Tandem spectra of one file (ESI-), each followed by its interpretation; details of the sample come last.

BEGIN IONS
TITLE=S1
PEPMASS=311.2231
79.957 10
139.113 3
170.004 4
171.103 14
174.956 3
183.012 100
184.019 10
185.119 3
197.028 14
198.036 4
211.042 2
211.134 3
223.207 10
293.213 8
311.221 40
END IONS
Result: Ion formula C18H31O4-; adduct and structure open.

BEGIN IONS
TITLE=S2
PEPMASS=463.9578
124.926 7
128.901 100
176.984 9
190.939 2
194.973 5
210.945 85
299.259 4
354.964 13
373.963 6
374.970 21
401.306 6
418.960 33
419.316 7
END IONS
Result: Likely inorganic or metal-containing ion.

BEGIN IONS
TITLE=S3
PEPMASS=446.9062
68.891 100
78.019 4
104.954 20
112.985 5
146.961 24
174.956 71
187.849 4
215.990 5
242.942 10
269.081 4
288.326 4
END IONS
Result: Likely inorganic or metal-containing ion.

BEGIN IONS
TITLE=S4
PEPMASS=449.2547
57.034 4 C3H5O-
59.013 3 C2H3O2-
71.014 6 C3H3O2-
72.993 3 C2HO3-
75.009 46 C2H3O3-
83.014 1
85.029 35 C4H5O2-
87.008 1
95.014 6 C5H3O2-
99.009 2
112.016 3
113.024 17 C5H5O3-
129.019 1
157.014 1
431.244 1
449.255 100 C25H37O7- precursor
END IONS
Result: Tentatively CC12C=CCC1C1CCC3CC(OC4OC(C(=O)O)C(O)C(O)C4O)CCC3(C)C1CC2 or a related isomer (C25H38O7, [M-H]-).
Candidates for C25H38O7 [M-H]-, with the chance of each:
CC12C=CCC1C1CCC3CC(OC4OC(C(=O)O)C(O)C(O)C4O)CCC3(C)C1CC2: 0.40
none of these: 0.60

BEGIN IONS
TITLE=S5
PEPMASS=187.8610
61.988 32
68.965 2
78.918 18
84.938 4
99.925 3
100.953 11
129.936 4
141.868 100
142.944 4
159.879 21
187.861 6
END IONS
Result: Likely inorganic or metal-containing ion.

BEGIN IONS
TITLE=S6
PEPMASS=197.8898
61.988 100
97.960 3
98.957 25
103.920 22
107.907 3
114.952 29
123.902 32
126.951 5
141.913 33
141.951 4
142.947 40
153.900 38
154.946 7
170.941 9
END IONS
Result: Likely inorganic or metal-containing ion.

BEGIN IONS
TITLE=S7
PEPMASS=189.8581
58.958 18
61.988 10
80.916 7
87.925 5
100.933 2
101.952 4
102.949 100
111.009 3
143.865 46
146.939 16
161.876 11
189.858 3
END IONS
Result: Likely inorganic or metal-containing ion.

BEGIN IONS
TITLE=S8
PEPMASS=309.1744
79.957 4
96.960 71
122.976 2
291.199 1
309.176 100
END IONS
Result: Ranked ion formulas (unconfirmed): C14H29O5S-, score 0.66. Top candidate: [M-H]- of C14H30O5S.

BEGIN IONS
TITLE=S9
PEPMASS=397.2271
79.957 5
96.960 65 HO4S-
122.976 5 C2H3O4S-
312.173 2
397.227 100 C18H37O7S- precursor
END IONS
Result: Tentatively 2-[2-(2-dodecoxyethoxy)ethoxy]ethyl hydrogen sulfate, CCCCCCCCCCCCOCCOCCOCCOS(=O)(=O)O or a related isomer (C18H38O7S, [M-H]-). Class: Organic sulfuric acids and derivatives.
Candidates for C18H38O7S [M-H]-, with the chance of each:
2-[2-(2-dodecoxyethoxy)ethoxy]ethyl hydrogen sulfate, CCCCCCCCCCCCOCCOCCOCCOS(=O)(=O)O: 0.59
none of these: 0.41

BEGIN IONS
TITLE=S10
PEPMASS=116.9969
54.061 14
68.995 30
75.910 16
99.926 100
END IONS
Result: Likely inorganic or metal-containing ion.

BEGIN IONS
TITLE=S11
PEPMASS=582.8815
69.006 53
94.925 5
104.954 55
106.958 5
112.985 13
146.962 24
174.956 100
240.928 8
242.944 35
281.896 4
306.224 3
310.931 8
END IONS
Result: Likely inorganic or metal-containing ion.

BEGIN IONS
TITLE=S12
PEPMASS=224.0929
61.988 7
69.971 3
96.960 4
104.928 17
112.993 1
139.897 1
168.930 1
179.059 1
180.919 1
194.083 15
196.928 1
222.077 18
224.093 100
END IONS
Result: Ion formula probably C11H14NO4-.

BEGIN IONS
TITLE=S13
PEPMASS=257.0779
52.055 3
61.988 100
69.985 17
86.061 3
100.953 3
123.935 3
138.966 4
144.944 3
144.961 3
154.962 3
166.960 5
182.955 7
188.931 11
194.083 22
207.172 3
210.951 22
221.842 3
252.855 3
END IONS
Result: Ion formula probably C10H13N2O6-.

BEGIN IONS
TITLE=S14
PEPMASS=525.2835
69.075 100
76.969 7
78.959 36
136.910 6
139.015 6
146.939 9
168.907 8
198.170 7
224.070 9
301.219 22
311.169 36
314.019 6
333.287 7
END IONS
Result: Ion formula probably C24H46O10P-. Some main peaks are unassigned, so the spectrum may be mixed.

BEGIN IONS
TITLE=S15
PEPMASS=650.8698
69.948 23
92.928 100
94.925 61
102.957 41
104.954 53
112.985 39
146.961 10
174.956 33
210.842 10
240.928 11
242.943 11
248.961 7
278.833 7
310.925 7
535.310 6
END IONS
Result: Likely inorganic or metal-containing ion.

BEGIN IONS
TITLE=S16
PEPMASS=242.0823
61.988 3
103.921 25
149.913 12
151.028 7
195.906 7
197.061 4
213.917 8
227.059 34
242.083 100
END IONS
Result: Likely formula C14H13NO3 ([M-H]-, ion C14H12NO3-).

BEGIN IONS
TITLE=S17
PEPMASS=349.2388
57.034 11 C3H5O-
59.014 100 C2H3O2-
69.034 13 C4H5O-
70.971 6
71.014 52 C3H3O2-
73.052 5
83.050 7 C5H7O-
87.925 23
103.920 31
109.066 24 C7H9O-
125.107 6
129.056 14 C6H9O3-
163.149 13 C12H19- (C9H14O4 lost)
203.181 22 C15H23- (C6H10O4 lost)
209.118 7 C12H17O3- (C9H16O lost)
241.070 6
255.213 8
273.224 8
317.214 76
321.874 10
349.240 92 C21H33O4- precursor
END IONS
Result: Ion formula C21H33O4-; adduct and structure open.

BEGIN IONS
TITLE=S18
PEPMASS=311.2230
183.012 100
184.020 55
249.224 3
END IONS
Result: Ion formula probably C18H31O4-.

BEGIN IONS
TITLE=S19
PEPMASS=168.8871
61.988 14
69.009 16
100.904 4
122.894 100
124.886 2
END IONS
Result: Likely inorganic or metal-containing ion.

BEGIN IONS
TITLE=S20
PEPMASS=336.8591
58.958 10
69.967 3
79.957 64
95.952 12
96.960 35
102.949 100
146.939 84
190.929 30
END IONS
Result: Likely inorganic or metal-containing ion.

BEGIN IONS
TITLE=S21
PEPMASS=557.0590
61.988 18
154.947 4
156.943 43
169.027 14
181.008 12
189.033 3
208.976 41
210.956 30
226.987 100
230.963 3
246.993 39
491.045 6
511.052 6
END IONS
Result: Likely inorganic or metal-containing ion.

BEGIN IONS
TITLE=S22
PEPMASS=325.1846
69.976 1
69.984 1
79.957 1
170.004 1
183.012 23 C8H7O3S- (C10H22 lost)
184.019 3 C8H8O3S-•
197.028 2 C9H9O3S- (C9H20 lost)
325.185 100 C18H29O3S- precursor
END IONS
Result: Tentatively 4-dodecan-6-ylbenzenesulfonic acid, CCCCCCC(CCCCC)c1ccc(S(=O)(=O)O)cc1 or a related isomer (C18H30O3S, [M-H]-). Class: Benzene and substituted derivatives.
Candidates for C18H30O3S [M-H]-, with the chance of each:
4-dodecan-3-ylbenzenesulfonic acid, CCCCCCCCCC(CC)c1ccc(S(=O)(=O)O)cc1: 0.30
4-dodecan-2-ylbenzenesulfonic acid, CCCCCCCCCCC(C)c1ccc(S(=O)(=O)O)cc1: 0.09
4-dodecan-6-ylbenzenesulfonic acid, CCCCCCC(CCCCC)c1ccc(S(=O)(=O)O)cc1: 0.03
4-(4,6,8-trimethylnonan-3-yl)benzenesulfonic acid, CCC(c1ccc(S(=O)(=O)O)cc1)C(C)CC(C)CC(C)C: 0.03
none of these: 0.55
